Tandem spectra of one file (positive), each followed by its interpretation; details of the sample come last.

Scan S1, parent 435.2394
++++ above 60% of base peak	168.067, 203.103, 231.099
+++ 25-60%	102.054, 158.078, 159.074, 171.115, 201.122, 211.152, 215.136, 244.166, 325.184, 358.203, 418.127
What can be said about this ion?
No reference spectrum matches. No formula scored well. Fragments with one fitting formula: 102.054 C4H8NO2+. Elutes at 2.9 min.

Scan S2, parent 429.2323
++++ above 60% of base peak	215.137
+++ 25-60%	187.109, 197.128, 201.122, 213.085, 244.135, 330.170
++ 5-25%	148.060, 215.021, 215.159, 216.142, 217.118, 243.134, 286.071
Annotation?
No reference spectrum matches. No formula scored well. Elutes at 2.9 min.

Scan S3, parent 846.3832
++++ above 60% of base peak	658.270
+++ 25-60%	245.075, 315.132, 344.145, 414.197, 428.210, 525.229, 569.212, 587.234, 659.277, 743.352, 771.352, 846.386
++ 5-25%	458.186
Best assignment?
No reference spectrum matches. No formula scored well. Mass differences fit C2H5NO2 to 771.352. Elutes at 3.2 min.

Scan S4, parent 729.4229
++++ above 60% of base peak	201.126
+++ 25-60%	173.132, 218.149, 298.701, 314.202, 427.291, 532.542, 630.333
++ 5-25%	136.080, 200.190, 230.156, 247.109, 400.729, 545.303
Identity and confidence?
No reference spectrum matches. No formula scored well. Fragments with one fitting formula: 173.132 C13H17+. Elutes at 4.8 min.

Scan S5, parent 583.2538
++++ above 60% of base peak	297.124 [C17H17N2O3+]
+++ 25-60%	583.259 [precursor]
++ 5-25%	227.120, 243.939, 288.149 [C19H18N3+], 296.879, 298.129, 299.130, 393.227, 449.205 [C26H29N2O5+ (loss of C7H6N2O)], 451.223 [C26H31N2O5+ (loss of C7H4N2O)], 521.299, 528.221, 565.237
Annotation?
C33H35N4O6+; most likely C33H34N4O6 as [M+H]+. No structure assigned. Elutes at 5.5 min.

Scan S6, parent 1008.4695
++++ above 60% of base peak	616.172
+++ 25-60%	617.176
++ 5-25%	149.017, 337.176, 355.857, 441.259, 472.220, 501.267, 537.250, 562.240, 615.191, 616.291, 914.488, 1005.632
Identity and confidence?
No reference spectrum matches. No formula scored well. Elutes at 6.4 min.

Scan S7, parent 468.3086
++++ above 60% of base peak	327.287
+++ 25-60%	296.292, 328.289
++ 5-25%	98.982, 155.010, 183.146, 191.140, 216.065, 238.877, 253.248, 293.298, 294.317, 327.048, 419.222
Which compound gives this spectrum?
Ion formula C22H47NO7P+; adduct and structure open. Elutes at 7.1 min.

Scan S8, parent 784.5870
++++ above 60% of base peak	184.073 [C5H15NO4P+]
++ 5-25%	75.967, 125.001 [C2H6O4P+], 146.981, 222.874, 313.280, 343.225, 597.465 [C35H66O5P+ (loss of C9H17NO3)], 599.483 [C35H68O5P+ (loss of C9H15NO3)], 667.333, 683.710, 727.575, 782.584, 784.582 [precursor]
Which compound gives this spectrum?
C44H83NO8P+; most likely C44H82NO8P as [M+H]+. No structure assigned. Likely class: Glycerophospholipids. Elutes at 8.8 min.

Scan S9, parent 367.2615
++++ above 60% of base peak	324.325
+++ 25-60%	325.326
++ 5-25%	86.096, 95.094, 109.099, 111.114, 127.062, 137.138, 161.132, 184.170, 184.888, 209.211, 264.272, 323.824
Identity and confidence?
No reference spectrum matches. No formula scored well. Fragments with one fitting formula: 161.132 C12H17+, 86.096 C5H12N+. Possible markers: 86.096 (leucine or isoleucine immonium). Elutes at 9.6 min.

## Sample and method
Organism or sample type: Mus musculus
MS platform: maXis
Run details: method: extraction ethanol-water (9:1); C18 positive ESI; genotype: specific pathogen free; sex: female; health: healthy; extract: ethanol-water (9:1)
Data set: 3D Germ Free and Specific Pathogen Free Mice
